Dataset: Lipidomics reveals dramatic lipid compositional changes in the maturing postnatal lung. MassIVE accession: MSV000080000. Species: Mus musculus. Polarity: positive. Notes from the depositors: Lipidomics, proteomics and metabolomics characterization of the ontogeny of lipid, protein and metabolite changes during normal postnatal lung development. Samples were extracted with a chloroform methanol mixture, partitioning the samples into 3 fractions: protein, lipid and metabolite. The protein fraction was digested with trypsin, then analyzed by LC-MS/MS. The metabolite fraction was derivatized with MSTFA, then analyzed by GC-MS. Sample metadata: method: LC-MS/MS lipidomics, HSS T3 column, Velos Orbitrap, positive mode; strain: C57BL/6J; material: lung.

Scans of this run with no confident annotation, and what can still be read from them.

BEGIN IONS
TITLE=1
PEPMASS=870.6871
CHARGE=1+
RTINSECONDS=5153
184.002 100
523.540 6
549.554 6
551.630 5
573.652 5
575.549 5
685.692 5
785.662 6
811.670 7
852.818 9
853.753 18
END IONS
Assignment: Tentative composition C50H97NO8P+. Estimated probability 0.56.
Peaks: 575.549 C35H76O3P+ | 549.554 C37H73O2+ | 523.540 C35H71O2+

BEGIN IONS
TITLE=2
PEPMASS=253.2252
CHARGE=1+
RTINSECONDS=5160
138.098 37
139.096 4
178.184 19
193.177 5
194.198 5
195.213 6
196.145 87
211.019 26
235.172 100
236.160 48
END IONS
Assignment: The ion is C15H29N2O+. A better scan would help confirm this. Some main peaks are unassigned, so the spectrum may be mixed.

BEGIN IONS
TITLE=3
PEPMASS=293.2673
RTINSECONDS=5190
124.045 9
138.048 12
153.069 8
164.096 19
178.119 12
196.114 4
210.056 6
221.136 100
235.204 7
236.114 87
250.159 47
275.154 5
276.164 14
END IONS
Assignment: The ion is C17H33N4+. A better scan would help confirm this. Some main peaks are unassigned, so the spectrum may be mixed.

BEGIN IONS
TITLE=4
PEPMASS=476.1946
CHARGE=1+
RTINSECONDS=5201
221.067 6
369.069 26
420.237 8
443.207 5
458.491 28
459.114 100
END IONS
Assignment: Reads as siloxane background ion. A better scan would help confirm this. Estimated probability 0.93.

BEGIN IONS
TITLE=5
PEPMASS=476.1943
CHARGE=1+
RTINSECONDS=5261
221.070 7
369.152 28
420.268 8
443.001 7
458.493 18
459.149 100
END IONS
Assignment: Reads as siloxane background ion. A better scan would help confirm this. Estimated probability 0.93.

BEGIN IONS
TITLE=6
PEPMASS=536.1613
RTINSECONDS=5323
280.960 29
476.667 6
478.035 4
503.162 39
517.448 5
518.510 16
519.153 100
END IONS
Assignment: Reads as siloxane background ion. A better scan would help confirm this. Estimated probability 0.93.

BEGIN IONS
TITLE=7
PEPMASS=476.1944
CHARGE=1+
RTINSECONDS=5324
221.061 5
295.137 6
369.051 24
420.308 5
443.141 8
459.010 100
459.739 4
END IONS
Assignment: Reads as siloxane background ion. A better scan would help confirm this. Estimated probability 0.93.

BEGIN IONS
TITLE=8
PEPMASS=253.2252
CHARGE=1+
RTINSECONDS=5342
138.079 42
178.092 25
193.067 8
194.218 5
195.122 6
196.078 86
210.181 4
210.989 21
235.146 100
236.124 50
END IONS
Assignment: The ion is C15H29N2O+. A better scan would help confirm this. Some main peaks are unassigned, so the spectrum may be mixed.

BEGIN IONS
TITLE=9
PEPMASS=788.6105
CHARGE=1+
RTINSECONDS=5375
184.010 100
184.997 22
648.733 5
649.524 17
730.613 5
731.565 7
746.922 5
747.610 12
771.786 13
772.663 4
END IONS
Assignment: Tentative composition C44H87NO8P+.

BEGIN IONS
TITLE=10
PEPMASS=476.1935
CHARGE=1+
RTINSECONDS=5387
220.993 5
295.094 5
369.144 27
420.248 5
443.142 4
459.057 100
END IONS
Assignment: Reads as siloxane background ion. A better scan would help confirm this. Estimated probability 0.93.
